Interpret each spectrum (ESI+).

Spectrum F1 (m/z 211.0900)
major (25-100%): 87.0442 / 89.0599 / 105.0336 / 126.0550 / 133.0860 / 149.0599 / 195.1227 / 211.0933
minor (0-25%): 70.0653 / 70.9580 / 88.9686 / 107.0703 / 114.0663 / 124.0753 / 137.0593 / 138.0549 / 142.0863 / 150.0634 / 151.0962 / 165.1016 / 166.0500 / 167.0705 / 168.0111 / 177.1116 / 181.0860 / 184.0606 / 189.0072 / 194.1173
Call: Low-mass fragments fit 70.0653 C4H8N+. Formula: undetermined. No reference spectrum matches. RT = 0.5 min

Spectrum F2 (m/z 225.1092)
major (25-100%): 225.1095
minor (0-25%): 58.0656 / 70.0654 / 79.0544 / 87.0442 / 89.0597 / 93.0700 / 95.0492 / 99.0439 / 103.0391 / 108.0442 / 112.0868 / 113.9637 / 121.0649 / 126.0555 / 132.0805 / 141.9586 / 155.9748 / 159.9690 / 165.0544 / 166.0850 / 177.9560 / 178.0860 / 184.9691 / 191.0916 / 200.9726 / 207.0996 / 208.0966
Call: Losses from the precursor: H2O to 207.0996. Low-mass fragments fit 132.0805 C9H10N+, 112.0868 C5H10N3+, 103.0391 C4H7O3+, 89.0597 C4H9O2+, 87.0442 C4H7O2+, 58.0656 C3H8N+. Formula: undetermined. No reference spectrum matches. RT = 0.5 min

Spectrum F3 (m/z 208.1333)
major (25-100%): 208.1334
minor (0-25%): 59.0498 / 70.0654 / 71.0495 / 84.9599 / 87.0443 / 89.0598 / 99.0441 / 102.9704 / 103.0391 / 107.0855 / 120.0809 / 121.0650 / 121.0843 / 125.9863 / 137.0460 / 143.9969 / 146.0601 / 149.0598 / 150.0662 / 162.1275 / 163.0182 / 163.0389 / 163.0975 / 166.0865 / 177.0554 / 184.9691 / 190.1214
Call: Composition C12H18NO2+; not identified further. RT = 0.5 min

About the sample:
Sample origin: Homo sapiens
MS platform: Q Exactive
Sample metadata: material: feces; method: C18 reverse phase, positive ESI, Q Exactive; time: day 5; extract: ethanol-water (9:1)
